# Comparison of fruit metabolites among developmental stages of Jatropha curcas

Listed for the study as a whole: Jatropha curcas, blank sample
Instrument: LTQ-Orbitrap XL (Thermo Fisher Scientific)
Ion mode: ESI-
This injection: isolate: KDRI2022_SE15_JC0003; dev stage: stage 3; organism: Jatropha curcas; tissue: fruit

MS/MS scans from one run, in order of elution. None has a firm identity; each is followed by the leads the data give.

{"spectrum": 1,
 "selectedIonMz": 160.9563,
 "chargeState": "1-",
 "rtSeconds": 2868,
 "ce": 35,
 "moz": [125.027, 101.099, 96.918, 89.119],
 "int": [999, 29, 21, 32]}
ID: Tentative composition C6H3Cl2O-. Possibly formed in the source. Some main peaks are unassigned, so the spectrum may be mixed.

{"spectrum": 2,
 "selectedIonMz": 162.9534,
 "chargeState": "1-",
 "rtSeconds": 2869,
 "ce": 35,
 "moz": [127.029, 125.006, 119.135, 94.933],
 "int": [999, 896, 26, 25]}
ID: Reads as inorganic or metal-containing ion. A better scan would help confirm this. Confidence 0.78.

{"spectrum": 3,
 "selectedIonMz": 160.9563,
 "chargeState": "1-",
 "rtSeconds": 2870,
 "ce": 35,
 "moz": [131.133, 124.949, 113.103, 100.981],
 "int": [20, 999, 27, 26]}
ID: Tentative composition C6H3Cl2O-. Possibly formed in the source. Some main peaks are unassigned, so the spectrum may be mixed.

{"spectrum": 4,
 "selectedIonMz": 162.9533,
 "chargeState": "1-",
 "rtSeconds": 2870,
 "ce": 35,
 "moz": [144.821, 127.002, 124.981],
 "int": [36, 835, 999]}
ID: Reads as inorganic or metal-containing ion. A better scan would help confirm this. Confidence 0.78.

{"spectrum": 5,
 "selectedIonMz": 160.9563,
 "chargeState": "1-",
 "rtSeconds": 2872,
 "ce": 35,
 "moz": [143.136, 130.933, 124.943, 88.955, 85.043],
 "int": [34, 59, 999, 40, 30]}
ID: Tentative composition C6H3Cl2O-. Possibly formed in the source. Some main peaks are unassigned, so the spectrum may be mixed.

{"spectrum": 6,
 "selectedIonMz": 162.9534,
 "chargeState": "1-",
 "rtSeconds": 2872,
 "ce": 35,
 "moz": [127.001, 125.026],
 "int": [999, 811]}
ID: Reads as inorganic or metal-containing ion. A better scan would help confirm this. Confidence 0.78.

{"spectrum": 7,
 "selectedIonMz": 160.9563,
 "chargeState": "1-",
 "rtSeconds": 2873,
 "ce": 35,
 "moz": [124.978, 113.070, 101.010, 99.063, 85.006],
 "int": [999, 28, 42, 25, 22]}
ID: Tentative composition C6H3Cl2O-. Possibly formed in the source. Some main peaks are unassigned, so the spectrum may be mixed.

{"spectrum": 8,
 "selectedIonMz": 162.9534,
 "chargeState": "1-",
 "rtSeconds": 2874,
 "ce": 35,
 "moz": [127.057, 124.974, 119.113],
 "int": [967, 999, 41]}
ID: Reads as inorganic or metal-containing ion. A better scan would help confirm this. Confidence 0.78.
